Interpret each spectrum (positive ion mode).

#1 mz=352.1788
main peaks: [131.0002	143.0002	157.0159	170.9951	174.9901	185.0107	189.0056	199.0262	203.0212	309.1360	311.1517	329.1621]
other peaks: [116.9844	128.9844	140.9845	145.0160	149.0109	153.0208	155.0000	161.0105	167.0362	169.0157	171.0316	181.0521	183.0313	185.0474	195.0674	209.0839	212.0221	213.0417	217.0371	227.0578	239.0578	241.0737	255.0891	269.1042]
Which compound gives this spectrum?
Reads as metal adduct ion. RT 8.4 min.

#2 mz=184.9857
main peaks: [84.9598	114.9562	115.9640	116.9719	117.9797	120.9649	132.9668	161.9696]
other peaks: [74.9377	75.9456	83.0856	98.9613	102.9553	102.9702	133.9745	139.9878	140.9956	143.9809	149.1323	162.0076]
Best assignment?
Reads as inorganic or metal-containing ion. RT 8.4 min.

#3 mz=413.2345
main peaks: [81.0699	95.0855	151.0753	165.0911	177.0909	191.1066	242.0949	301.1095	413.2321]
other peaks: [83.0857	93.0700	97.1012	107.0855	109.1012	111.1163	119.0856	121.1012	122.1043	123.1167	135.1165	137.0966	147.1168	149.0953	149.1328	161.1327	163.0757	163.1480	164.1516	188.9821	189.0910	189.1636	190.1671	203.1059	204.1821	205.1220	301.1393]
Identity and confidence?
Tentative composition C20H38NaO5S+. This scan alone may not settle the call. RT 8.4 min.
Fragment ions: 413.2321: C20H38NaO5S+ (precursor); 205.1220: C13H17O2+; 203.1059: C13H15O2+; 191.1066: C12H15O2+; 189.1636: C14H21+; 189.0910: C12H13O2+; 188.9821: C4H6NaO5S+; 177.0909: C11H13O2+; 165.0911: C10H13O2+; 163.1480: C12H19+; 163.0757: C10H11O2+; 161.1327: C12H17+; 151.0753: C9H11O2+; 149.1328: C11H17+; 149.0953: C10H13O+; 147.1168: C11H15+; 137.0966: C9H13O+; 135.1165: C10H15+; 123.1167: C9H15+; 121.1012: C9H13+; 119.0856: C9H11+; 111.1163: C8H15+; 109.1012: C8H13+; 107.0855: C8H11+; 97.1012: C7H13+; 95.0855: C7H11+; 93.0700: C7H9+; 83.0857: C6H11+; 81.0699: C6H9+

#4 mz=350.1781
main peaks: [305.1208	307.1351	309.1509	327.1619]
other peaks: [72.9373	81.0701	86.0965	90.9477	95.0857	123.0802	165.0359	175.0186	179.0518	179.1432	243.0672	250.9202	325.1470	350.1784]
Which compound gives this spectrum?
Losses from the precursor: C2H7N to 305.1208. Small ions: 123.0802 C8H11O+, 86.0965 C5H12N+. RT 8.4 min.

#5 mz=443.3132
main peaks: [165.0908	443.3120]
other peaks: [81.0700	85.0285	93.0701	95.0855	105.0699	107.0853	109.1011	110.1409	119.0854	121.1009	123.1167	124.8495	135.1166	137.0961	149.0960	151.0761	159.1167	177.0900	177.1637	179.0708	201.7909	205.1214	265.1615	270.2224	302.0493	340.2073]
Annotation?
Tentative composition C26H44NaO4+. RT 8.4 min.
Possible structures for C26H44O4 [M+Na]+ (probability): Obeticholic acid, CCC1C(O)C2C3CCC(C(C)CCC(=O)O)C3(C)CCC2C2(C)CCC(O)CC12 11%; CC(CCC(=O)O)C1CCC2C3CCC4CC(OCCO)CCC4(C)C3CCC12C 4%; none of these 85%
Fragment ions: 443.3120: C26H44NaO4+ (precursor); 179.0708: C10H11O3+; 177.1637: C13H21+; 165.0908: C10H13O2+; 159.1167: C12H15+; 151.0761: C9H11O2+; 149.0960: C10H13O+; 137.0961: C9H13O+; 135.1166: C10H15+; 123.1167: C9H15+; 121.1009: C9H13+; 119.0854: C9H11+; 109.1011: C8H13+; 107.0853: C8H11+; 105.0699: C8H9+; 95.0855: C7H11+; 93.0701: C7H9+; 85.0285: C4H5O2+; 81.0700: C6H9+

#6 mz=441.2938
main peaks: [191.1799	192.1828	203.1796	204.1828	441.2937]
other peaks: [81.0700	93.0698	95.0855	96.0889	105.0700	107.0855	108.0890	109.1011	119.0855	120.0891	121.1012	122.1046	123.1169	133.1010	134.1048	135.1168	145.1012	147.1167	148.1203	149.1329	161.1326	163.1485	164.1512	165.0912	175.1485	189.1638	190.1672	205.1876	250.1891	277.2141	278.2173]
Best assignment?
Small ions: 163.1485 C12H19+, 161.1326 C12H17+, 149.1329 C11H17+, 147.1167 C11H15+, 145.1012 C11H13+, 135.1168 C10H15+, 133.1010 C10H13+, 123.1169 C9H15+, 121.1012 C9H13+, 119.0855 C9H11+, 109.1011 C8H13+, 107.0855 C8H11+, 105.0700 C8H9+, 95.0855 C7H11+, 93.0698 C7H9+, 81.0700 C6H9+. RT 8.4 min.

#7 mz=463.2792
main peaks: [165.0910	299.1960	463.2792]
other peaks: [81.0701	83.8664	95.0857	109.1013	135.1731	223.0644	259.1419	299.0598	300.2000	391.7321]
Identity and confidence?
Small ions: 109.1013 C8H13+, 95.0857 C7H11+, 81.0701 C6H9+. RT 8.4 min.

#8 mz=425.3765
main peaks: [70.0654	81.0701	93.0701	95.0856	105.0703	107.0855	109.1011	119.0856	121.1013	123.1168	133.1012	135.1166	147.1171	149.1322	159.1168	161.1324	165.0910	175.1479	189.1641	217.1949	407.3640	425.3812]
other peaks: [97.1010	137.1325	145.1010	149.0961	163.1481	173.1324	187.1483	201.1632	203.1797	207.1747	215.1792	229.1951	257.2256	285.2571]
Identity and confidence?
Small ions: 173.1324 C13H17+, 163.1481 C12H19+, 161.1324 C12H17+, 159.1168 C12H15+, 149.1322 C11H17+, 149.0961 C10H13O+, 147.1171 C11H15+, 145.1010 C11H13+, 137.1325 C10H17+, 135.1166 C10H15+, 133.1012 C10H13+, 123.1168 C9H15+, 121.1013 C9H13+, 119.0856 C9H11+, 109.1011 C8H13+, 107.0855 C8H11+, 105.0703 C8H9+, 97.1010 C7H13+, 95.0856 C7H11+, 93.0701 C7H9+, 81.0701 C6H9+, 70.0654 C4H8N+. Often a marker: 70.0654 (proline immonium); isomers are possible. RT 8.4 min.

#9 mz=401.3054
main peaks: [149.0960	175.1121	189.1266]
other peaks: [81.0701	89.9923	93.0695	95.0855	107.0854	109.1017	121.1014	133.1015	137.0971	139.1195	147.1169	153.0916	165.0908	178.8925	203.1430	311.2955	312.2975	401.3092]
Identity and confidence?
Ion C26H41O3+, likely [M+H]+ of C26H40O3; structure open. RT 8.4 min.
Fragment ions: 401.3092: C26H41O3+ (precursor); 203.1430: C14H19O+ loss of C12H22O2; 189.1266: C13H17O+; 175.1121: C12H15O+; 165.0908: C10H13O2+; 153.0916: C9H13O2+; 149.0960: C10H13O+; 147.1169: C11H15+; 137.0971: C9H13O+; 133.1015: C10H13+; 121.1014: C9H13+; 109.1017: C8H13+; 107.0854: C8H11+; 95.0855: C7H11+; 93.0695: C7H9+; 81.0701: C6H9+

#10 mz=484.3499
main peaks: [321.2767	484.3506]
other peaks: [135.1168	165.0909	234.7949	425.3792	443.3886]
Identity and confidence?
Small ions: 135.1168 C10H15+. RT 8.5 min.

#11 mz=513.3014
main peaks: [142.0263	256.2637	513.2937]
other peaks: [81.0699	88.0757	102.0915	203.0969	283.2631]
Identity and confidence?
Small ions: 102.0915 C5H12NO+, 88.0757 C4H10NO+, 81.0699 C6H9+. RT 8.6 min.

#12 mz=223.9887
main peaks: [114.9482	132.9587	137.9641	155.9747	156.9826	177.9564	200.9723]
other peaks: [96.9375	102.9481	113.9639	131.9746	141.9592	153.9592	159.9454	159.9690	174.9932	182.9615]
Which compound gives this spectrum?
Reads as inorganic or metal-containing ion. RT 8.6 min.

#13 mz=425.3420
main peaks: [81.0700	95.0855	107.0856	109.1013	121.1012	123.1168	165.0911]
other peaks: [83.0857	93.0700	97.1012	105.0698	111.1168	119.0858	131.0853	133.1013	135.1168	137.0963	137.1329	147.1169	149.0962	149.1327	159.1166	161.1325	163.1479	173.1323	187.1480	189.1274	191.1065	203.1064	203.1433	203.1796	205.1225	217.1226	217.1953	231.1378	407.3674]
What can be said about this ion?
Tentatively alpha-Tocotrienol, CC(C)=CCCC(C)=CCCC(C)=CCCC1(C)CCc2c(C)c(O)c(C)c(C)c2O1 or a related isomer (C29H44O2, [M+H]+). Class: Prenol lipids. RT 8.6 min.
Possible structures (probability): alpha-Tocotrienol, CC(C)=CCCC(C)=CCCC(C)=CCCC1(C)CCc2c(C)c(O)c(C)c(C)c2O1 as [M+H]+ 30%; C=C(CCC=C(C)CCC=C(C)CCC=C(C)C)CCc1c(C)c(O)c(C)c(C)c1O as [M+H]+ 7%; CC(C)=CCCC(C)=CCCC(C)=CCCC(C)(O)CCc1c(C)c(O)c(C)c(C)c1O as [M+H-H2O]+ 5%; C=CC(=C(C)CCC=C(C)CCCC(C)C)C1(C)CCc2c(C)c(O)c(C)c(C)c2O1 as [M+H]+ 4%; CC(C)=CCCC(C)=CCCC(C)=CCCC(C)(O)CCc1c(C)c(C)c(O)c(O)c1C as [M+H-H2O]+ 4%; none of these 50%
Fragment ions: 231.1378: C15H19O2+ loss of C14H26; 217.1953: C16H25+; 217.1226: C14H17O2+; 205.1225: C13H17O2+; 203.1796: C15H23+; 203.1433: C14H19O+; 203.1064: C13H15O2+; 191.1065: C12H15O2+; 189.1274: C13H17O+; 187.1480: C14H19+; 173.1323: C13H17+; 165.0911: C10H13O2+; 163.1479: C12H19+; 161.1325: C12H17+; 159.1166: C12H15+; 149.1327: C11H17+; 149.0962: C10H13O+; 147.1169: C11H15+; 137.1329: C10H17+; 137.0963: C9H13O+; 135.1168: C10H15+; 133.1013: C10H13+; 131.0853: C10H11+; 123.1168: C9H15+; 121.1012: C9H13+; 119.0858: C9H11+; 111.1168: C8H15+; 109.1013: C8H13+; 107.0856: C8H11+; 105.0698: C8H9+; 97.1012: C7H13+; 95.0855: C7H11+; 93.0700: C7H9+; 83.0857: C6H11+; 81.0700: C6H9+

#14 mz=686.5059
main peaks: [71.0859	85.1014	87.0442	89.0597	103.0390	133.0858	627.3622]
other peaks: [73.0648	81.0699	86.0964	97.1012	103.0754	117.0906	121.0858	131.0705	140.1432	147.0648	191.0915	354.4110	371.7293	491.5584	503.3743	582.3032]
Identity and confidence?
Tentatively CCCCCCCCCCCCCCOCCOCCOCCOCCOCCOCCOCCOCCOCCOCC(=O)O or a related isomer (C34H68O12, [M+NH4]+). RT 8.6 min.
Possible structures for C34H68O12 [M+NH4]+ (probability): CCCCCCCCCCCCCCOCCOCCOCCOCCOCCOCCOCCOCCOCCOCC(=O)O 36%; none of these 64%
Fragment ions: 191.0915: C8H15O5+; 147.0648: C6H11O4+; 133.0858: C6H13O3+; 131.0705: C6H11O3+; 121.0858: C5H13O3+; 117.0906: C6H13O2+; 103.0754: C5H11O2+; 103.0390: C4H7O3+; 97.1012: C7H13+; 89.0597: C4H9O2+; 87.0442: C4H7O2+; 85.1014: C6H13+; 81.0699: C6H9+; 73.0648: C4H9O+; 71.0859: C5H11+

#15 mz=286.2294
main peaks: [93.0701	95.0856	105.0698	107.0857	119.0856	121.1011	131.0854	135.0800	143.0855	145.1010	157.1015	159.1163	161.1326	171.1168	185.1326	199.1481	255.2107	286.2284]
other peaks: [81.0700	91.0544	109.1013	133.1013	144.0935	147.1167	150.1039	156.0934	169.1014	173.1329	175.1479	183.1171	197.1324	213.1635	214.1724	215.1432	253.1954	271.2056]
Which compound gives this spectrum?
Small ions: 173.1329 C13H17+, 171.1168 C13H15+, 169.1014 C13H13+, 161.1326 C12H17+, 157.1015 C12H13+, 147.1167 C11H15+, 145.1010 C11H13+, 143.0855 C11H11+, 133.1013 C10H13+, 131.0854 C10H11+, 121.1011 C9H13+, 119.0856 C9H11+, 109.1013 C8H13+, 107.0857 C8H11+, 105.0698 C8H9+, 95.0856 C7H11+, 93.0701 C7H9+, 91.0544 C7H7+, 81.0700 C6H9+. RT 8.6 min.

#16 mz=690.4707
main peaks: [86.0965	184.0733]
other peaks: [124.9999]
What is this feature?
Candidate ion formulas, none certain: C36H69NO9P+ (91% of fragment height). Top candidate: [M+H]+ of C36H68NO9P. Under C36H69NO9P+: assigned ions: 184.0733 C5H15NO4P+, 124.9999 C2H6O4P+, 86.0965 C5H12N+. RT 8.6 min.

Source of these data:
Organisms in the study include: Homo sapiens, Solanum lycopersicum
MS platform: Q Exactive
Study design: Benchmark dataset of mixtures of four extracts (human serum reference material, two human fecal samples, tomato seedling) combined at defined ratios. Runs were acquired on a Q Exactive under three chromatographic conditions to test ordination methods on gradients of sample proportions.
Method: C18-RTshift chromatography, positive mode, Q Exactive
Extract: 70/30 methanol/water, SPE
Material: mixture of extracts
Group: mixture percent fecal 1_fecal 2_tomato_serum: 0_25_0_75
Data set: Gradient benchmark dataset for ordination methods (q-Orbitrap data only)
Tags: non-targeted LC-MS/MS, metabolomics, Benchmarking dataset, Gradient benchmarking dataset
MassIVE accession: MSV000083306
